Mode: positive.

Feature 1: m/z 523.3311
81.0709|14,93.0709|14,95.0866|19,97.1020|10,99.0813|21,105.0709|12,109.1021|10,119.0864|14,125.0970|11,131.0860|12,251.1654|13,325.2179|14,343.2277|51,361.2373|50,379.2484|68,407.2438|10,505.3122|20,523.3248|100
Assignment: Fragments with one fitting formula: 131.0860 C10H11+, 125.0970 C8H13O+, 119.0864 C9H11+, 105.0709 C8H9+, 99.0813 C6H11O+, 95.0866 C7H11+, 93.0709 C7H9+, 81.0709 C6H9+. RT = 9.1 min

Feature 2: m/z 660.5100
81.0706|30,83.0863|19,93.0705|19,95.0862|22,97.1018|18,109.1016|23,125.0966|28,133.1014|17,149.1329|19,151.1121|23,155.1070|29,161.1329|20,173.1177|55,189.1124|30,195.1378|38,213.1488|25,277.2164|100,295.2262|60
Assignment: Fragments with one fitting formula: 161.1329 C12H17+, 151.1121 C10H15O+, 149.1329 C11H17+, 125.0966 C8H13O+, 109.1016 C8H13+, 95.0862 C7H11+, 83.0863 C6H11+, 81.0706 C6H9+. Formula candidates: C42H66N3O3+ (score 0.18, explains 95%). RT = 9.2 min

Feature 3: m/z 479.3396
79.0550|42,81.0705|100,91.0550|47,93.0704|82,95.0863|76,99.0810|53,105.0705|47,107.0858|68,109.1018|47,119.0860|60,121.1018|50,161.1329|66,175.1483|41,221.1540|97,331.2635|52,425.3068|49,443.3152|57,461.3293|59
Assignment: Losses from the precursor: H2O to 461.3293. Assigned ions: 221.1540 C14H21O2+, 81.0705 C6H9+. C28H47O6+; most likely C28H46O6 as [M+H]+. No structure assigned. RT = 9.2 min

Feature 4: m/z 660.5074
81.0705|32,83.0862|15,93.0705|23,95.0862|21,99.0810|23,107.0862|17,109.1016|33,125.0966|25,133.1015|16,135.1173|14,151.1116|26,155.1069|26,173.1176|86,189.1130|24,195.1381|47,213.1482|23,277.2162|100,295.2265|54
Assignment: Fragments with one fitting formula: 133.1015 C10H13+, 125.0966 C8H13O+, 109.1016 C8H13+, 107.0862 C8H11+, 99.0810 C6H11O+, 95.0862 C7H11+, 93.0705 C7H9+, 81.0705 C6H9+. Formula candidates: C36H70NO9+ (score 0.22, explains 97%). RT = 9.3 min

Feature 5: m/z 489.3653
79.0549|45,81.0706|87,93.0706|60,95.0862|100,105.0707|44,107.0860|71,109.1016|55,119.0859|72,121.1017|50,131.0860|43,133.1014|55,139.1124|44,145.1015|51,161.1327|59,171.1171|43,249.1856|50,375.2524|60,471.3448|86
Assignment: Fragments with one fitting formula: 161.1327 C12H17+, 133.1014 C10H13+, 119.0859 C9H11+, 109.1016 C8H13+, 107.0860 C8H11+, 95.0862 C7H11+, 93.0706 C7H9+, 81.0706 C6H9+. RT = 9.3 min

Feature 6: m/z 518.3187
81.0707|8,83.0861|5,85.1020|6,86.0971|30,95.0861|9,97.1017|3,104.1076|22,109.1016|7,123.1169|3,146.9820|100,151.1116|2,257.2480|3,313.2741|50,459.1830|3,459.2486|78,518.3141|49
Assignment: A weak lead: LPC 16:0, C24H50NO7P, [M+Na]+. RT = 9.3 min

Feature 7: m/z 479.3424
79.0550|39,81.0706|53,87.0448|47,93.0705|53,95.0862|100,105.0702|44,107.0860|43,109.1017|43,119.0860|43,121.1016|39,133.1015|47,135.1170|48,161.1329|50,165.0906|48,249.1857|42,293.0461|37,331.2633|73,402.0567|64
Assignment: Fragments with one fitting formula: 161.1329 C12H17+, 135.1170 C10H15+, 133.1015 C10H13+, 105.0702 C8H9+, 95.0862 C7H11+, 93.0705 C7H9+, 87.0448 C4H7O2+, 81.0706 C6H9+. RT = 9.4 min

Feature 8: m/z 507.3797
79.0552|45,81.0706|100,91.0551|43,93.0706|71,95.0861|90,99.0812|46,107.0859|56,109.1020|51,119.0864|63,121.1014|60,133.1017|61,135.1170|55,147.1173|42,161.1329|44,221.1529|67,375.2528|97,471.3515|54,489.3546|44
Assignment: Fragments with one fitting formula: 135.1170 C10H15+, 133.1017 C10H13+, 121.1014 C9H13+, 119.0864 C9H11+, 107.0859 C8H11+, 95.0861 C7H11+, 93.0706 C7H9+, 81.0706 C6H9+. Formula candidates: C29H51N2O5+ (score 0.64, explains 85%). RT = 9.4 min

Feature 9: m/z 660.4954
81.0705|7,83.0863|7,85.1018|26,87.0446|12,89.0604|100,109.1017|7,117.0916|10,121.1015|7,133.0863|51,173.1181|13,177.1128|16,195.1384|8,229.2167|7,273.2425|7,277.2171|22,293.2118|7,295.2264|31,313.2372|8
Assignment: Fragments with one fitting formula: 173.1181 C9H17O3+, 133.0863 C6H13O3+, 121.1015 C9H13+, 117.0916 C6H13O2+, 89.0604 C4H9O2+, 87.0446 C4H7O2+, 85.1018 C6H13+, 83.0863 C6H11+. RT = 9.4 min

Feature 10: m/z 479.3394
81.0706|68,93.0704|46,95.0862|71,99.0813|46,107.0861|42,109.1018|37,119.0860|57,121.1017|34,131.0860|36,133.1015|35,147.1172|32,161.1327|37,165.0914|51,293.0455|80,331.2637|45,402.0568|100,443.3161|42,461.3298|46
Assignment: Losses from the precursor: H2O to 461.3298. Fragments with one fitting formula: 161.1327 C12H17+, 119.0860 C9H11+, 109.1018 C8H13+, 107.0861 C8H11+, 99.0813 C6H11O+, 95.0862 C7H11+, 93.0704 C7H9+, 81.0706 C6H9+. RT = 9.5 min

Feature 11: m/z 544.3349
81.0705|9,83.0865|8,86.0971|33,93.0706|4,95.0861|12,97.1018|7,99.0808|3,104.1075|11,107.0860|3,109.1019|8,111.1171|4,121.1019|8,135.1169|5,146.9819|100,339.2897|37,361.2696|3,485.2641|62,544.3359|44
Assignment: Losses from the precursor: C3H9N to 485.2641. Fragment formulas: 485.2641 C23H43NaO7P+, 146.9819 C2H5NaO4P+, 104.1075 C5H14NO+, 95.0861 C7H11+, 86.0971 C5H12N+, 81.0705 C6H9+. A weak lead: LPC 18:1, C26H52NO7P, [M+Na]+. RT = 9.5 min

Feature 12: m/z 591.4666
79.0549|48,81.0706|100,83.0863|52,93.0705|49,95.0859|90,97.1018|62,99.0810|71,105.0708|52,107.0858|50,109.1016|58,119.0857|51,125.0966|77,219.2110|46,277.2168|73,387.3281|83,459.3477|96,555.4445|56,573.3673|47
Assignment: Fragments with one fitting formula: 125.0966 C8H13O+, 109.1016 C8H13+, 105.0708 C8H9+, 99.0810 C6H11O+, 97.1018 C7H13+, 95.0859 C7H11+, 83.0863 C6H11+, 81.0706 C6H9+. RT = 9.5 min

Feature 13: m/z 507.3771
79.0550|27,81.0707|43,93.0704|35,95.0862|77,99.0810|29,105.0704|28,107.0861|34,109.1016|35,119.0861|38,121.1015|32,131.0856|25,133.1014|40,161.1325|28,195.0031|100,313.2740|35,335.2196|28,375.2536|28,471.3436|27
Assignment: Fragments with one fitting formula: 133.1014 C10H13+, 121.1015 C9H13+, 119.0861 C9H11+, 109.1016 C8H13+, 107.0861 C8H11+, 95.0862 C7H11+, 93.0704 C7H9+, 81.0707 C6H9+. RT = 9.5 min

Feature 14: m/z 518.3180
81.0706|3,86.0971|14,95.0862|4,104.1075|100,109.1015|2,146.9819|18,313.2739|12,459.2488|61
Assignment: Fragments with one fitting formula: 104.1075 C5H14NO+, 86.0971 C5H12N+. RT = 9.5 min

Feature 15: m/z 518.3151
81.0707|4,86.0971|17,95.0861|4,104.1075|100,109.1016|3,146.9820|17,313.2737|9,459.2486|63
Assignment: Fragments with one fitting formula: 104.1075 C5H14NO+, 86.0971 C5H12N+. RT = 9.5 min

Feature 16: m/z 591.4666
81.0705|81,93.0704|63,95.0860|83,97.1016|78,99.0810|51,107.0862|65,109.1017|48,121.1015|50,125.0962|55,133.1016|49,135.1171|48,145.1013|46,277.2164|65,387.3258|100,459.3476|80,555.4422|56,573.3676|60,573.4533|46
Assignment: Fragments with one fitting formula: 133.1016 C10H13+, 121.1015 C9H13+, 107.0862 C8H11+, 99.0810 C6H11O+, 97.1016 C7H13+, 95.0860 C7H11+, 93.0704 C7H9+, 81.0705 C6H9+. RT = 9.6 min

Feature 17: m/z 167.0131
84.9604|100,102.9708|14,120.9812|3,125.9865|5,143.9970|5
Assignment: Likely inorganic or metal-containing ion. RT = 9.6 min

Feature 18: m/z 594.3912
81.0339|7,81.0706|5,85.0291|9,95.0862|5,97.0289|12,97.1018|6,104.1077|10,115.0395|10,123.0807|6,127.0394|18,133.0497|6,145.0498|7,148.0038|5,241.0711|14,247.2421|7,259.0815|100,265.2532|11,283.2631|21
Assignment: Fragments with one fitting formula: 127.0394 C6H7O3+, 123.0807 C8H11O+, 115.0395 C5H7O3+, 104.1077 C5H14NO+, 97.1018 C7H13+, 97.0289 C5H5O2+, 85.0291 C4H5O2+, 81.0339 C5H5O+. RT = 9.6 min

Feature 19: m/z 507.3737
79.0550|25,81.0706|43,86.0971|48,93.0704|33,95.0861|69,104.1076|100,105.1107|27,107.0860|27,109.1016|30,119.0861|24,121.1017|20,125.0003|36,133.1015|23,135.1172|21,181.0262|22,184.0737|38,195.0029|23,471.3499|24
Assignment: Fragments with one fitting formula: 109.1016 C8H13+, 107.0860 C8H11+, 104.1076 C5H14NO+, 95.0861 C7H11+, 93.0704 C7H9+, 86.0971 C5H12N+, 81.0706 C6H9+, 79.0550 C6H7+. RT = 9.6 min

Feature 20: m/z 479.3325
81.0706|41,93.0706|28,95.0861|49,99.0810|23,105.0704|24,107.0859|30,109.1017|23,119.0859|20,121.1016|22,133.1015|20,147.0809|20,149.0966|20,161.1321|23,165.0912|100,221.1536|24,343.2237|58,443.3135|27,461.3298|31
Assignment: Losses from the precursor: 2 H2O to 443.3135. Fragments with one fitting formula: 121.1016 C9H13+, 109.1017 C8H13+, 107.0859 C8H11+, 105.0704 C8H9+, 99.0810 C6H11O+, 95.0861 C7H11+, 93.0706 C7H9+, 81.0706 C6H9+. Formula candidates: C23H47N2O8+ (score 0.12, explains 83%). RT = 9.7 min

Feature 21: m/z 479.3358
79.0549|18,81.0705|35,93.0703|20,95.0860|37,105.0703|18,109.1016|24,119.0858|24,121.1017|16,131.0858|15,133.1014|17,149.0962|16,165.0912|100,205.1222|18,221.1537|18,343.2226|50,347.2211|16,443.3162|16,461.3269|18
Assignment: Losses from the precursor: H2O to 461.3269, 2 H2O to 443.3162. Fragments with one fitting formula: 133.1014 C10H13+, 119.0858 C9H11+, 109.1016 C8H13+, 105.0703 C8H9+, 95.0860 C7H11+, 93.0703 C7H9+, 81.0705 C6H9+, 79.0549 C6H7+. RT = 9.7 min

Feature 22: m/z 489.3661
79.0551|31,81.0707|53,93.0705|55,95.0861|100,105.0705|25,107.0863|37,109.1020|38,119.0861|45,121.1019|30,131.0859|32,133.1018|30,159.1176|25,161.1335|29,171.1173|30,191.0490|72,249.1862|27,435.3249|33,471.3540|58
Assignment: Fragments with one fitting formula: 131.0859 C10H11+, 119.0861 C9H11+, 109.1020 C8H13+, 107.0863 C8H11+, 95.0861 C7H11+, 93.0705 C7H9+, 81.0707 C6H9+, 79.0551 C6H7+. RT = 9.7 min

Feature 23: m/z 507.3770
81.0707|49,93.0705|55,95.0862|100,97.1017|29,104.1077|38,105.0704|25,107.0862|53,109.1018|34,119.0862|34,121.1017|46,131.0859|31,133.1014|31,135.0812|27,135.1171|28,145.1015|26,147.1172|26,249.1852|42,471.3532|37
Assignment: Fragments with one fitting formula: 121.1017 C9H13+, 119.0862 C9H11+, 109.1018 C8H13+, 107.0862 C8H11+, 104.1077 C5H14NO+, 95.0862 C7H11+, 93.0705 C7H9+, 81.0707 C6H9+. RT = 9.7 min

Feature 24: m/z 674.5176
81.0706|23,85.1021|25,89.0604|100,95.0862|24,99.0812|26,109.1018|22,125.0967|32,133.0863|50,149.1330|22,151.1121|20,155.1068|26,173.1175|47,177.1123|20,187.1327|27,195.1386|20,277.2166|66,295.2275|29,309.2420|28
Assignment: Fragments with one fitting formula: 133.0863 C6H13O3+, 125.0967 C8H13O+, 109.1018 C8H13+, 99.0812 C6H11O+, 95.0862 C7H11+, 89.0604 C4H9O2+, 85.1021 C6H13+, 81.0706 C6H9+. Formula candidates: C37H72NO9+ (score 0.14, explains 100%). RT = 9.7 min

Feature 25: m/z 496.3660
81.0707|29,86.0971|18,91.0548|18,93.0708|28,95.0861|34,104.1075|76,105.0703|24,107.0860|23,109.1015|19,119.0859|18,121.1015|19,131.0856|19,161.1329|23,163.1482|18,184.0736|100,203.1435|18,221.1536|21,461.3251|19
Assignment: Fragments with one fitting formula: 161.1329 C12H17+, 109.1015 C8H13+, 107.0860 C8H11+, 105.0703 C8H9+, 104.1075 C5H14NO+, 95.0861 C7H11+, 93.0708 C7H9+, 81.0707 C6H9+. RT = 9.7 min

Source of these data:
Species: Mus musculus
MS platform: Q Exactive
Material: feces
Method: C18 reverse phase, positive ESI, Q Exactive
Extract: methanol-water (4:1)
Health: healthy
Data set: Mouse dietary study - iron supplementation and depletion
